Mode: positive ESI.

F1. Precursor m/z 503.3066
89.0610 ... 809 <C4H9O2+ (*CCOCCO)>
133.0864 ... 519 <C6H13O3+ (*CCOCCOCCO)>
177.1122 ... 190 <C8H17O4+ (*CCOCCOCCOCCO)>
261.1086 ... 378
265.1042 ... 185
265.1426 ... 243 <C15H21O4+>
267.1581 ... 999 <C15H23O4+>
268.1618 ... 185
281.1342 ... 202
291.1235 ... 220
ID: Likely undecaethylene glycol, OCCOCCOCCOCCOCCOCCOCCOCCOCCOCCOCCO (C22H46O12, [M+H]+). Class: Organooxygen compounds. Estimated probability 0.86. Retention 3.2 min.
Ranked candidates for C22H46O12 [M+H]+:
  undecaethylene glycol, OCCOCCOCCOCCOCCOCCOCCOCCOCCOCCOCCO: 0.86
  other: 0.14

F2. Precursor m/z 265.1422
129.0710 ... 243 <C10H9+>
144.0586 ... 195
157.0658 ... 231
159.0811 ... 368 <C11H11O+>
170.0728 ... 186
171.0831 ... 246 <C12H11O+ (loss of C3H10O3)>
187.0751 ... 330 <C12H11O2+ (loss of C3H10O2)>
204.0779 ... 187
249.1139 ... 285 <C14H17O4+ (loss of CH4)>
265.1419 ... 999 <C15H21O4+ precursor>
ID: Best ion formula, uncertain: C15H21O4+. This scan alone may not settle the call. Estimated probability 0.69. Retention 3.3 min.

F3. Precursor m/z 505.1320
162.0278 ... 59
181.0493 ... 62
251.1273 ... 58
261.1097 ... 41 <C13H18NaO4+>
265.1413 ... 180
267.1570 ... 83
277.1083 ... 40
293.1378 ... 37
365.0873 ... 48
505.1310 ... 999 <C22H26NaO12+ precursor>
ID: Ion C22H26NaO12+, likely [M+Na]+ of C22H26O12; structure open. This scan alone may not settle the call. Estimated probability 0.77. Retention 3.3 min.
Ranked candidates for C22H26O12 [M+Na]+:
  COc1cc(OC2OC(COC(=O)c3cc(OC)c(O)c(OC)c3)C(O)C(O)C2O)ccc1O: 0.18
  4-Hydroxy-2-methoxyphenol 1-O-(6-O-syringoyl)glucoside, COc1cc(O)ccc1OC1OC(COC(=O)c2cc(OC)c(O)c(OC)c2)C(O)C(O)C1O: 0.16
  other: 0.66

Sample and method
Organism or sample type: Homo sapiens
MS platform: maXis
Study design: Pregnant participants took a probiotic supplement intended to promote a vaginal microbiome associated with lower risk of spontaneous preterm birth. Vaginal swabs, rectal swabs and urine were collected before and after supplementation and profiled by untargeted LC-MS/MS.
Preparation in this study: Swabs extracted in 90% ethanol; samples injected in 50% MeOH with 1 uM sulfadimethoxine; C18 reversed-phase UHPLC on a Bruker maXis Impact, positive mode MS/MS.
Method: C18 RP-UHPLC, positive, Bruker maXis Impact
Treatment: before probiotic supplement
Clinical group: pregnant
Material: rectal swab
Title: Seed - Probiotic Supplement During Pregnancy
